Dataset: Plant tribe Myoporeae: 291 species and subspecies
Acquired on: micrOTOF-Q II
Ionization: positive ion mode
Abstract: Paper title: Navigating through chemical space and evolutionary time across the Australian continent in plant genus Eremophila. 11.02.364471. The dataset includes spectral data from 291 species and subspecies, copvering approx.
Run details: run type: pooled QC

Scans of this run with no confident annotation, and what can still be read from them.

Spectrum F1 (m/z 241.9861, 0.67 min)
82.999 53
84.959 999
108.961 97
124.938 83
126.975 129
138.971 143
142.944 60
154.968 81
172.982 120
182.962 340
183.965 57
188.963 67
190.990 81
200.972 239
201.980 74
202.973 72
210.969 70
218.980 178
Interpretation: Reads as inorganic or metal-containing ion. (p = 0.80)

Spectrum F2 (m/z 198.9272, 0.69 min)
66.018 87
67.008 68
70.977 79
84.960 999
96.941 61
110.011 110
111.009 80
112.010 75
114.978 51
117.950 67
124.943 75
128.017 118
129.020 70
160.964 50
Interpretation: Reads as inorganic or metal-containing ion. A better scan would help confirm this. (p = 0.64)

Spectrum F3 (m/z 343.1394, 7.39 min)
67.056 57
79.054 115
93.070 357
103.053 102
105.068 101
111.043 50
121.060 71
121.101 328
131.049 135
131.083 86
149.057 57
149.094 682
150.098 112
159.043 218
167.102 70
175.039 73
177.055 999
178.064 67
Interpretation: Best ion formula, uncertain: C16H23O8+. (p = 0.71).
Annotated peaks: 67.056 = C5H7+ | 79.054 = C6H7+ | 93.070 = C7H9+ | 103.053 = C8H7+ | 105.068 = C8H9+ | 111.043 = C6H7O2+ | 121.101 = C9H13+ | 131.049 = C9H7O+ | 149.094 = C10H13O+ | 159.043 = C10H7O2+ | 175.039 = C10H7O3+ | 177.055 = C10H9O3+

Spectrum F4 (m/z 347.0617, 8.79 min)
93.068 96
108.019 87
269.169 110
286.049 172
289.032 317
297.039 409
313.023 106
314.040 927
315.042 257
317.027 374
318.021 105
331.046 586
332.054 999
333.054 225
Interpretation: Reads as metal adduct ion. A better scan would help confirm this. (p = 0.56)

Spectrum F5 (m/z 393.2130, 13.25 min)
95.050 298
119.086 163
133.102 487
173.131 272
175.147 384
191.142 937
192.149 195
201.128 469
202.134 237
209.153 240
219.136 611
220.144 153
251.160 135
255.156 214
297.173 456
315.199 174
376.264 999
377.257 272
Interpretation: Best ion formula, uncertain: C24H29N2O3+. This spectrum alone may not be enough to confirm it. (p = 0.68).
Chance of each structure for C24H28N2O3 [M+H]+: Alternarizine A, CC(C)=CCOc1ccc(CC2NC(=O)C(Cc3ccccc3)N(C)C2=O)cc1: 0.44 | something else: 0.56
Annotated peaks: 95.050 = C6H7O+ | 119.086 = C9H11+ | 133.102 = C10H13+ | 173.131 = C13H17+ | 175.147 = C13H19+ | 191.142 = C13H19O+ | 201.128 = C14H17O+ | 209.153 = C13H21O2+ | 219.136 = C14H19O2+

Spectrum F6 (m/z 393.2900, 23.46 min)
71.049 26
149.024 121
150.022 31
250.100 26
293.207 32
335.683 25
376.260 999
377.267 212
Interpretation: Best ion formula, uncertain: C21H37N4O3+. (p = 0.64).
Chance of each structure for C21H33N3O3 [M+NH4]+: CC(C)(C)C(=O)Nc1cc(NC(=O)C(C)(C)C)cc(NC(=O)C(C)(C)C)c1: 0.25 | something else: 0.75
Annotated peaks: 149.024 = C8H5O3+ | 376.260 = C21H34N3O3+ (NH3 lost)
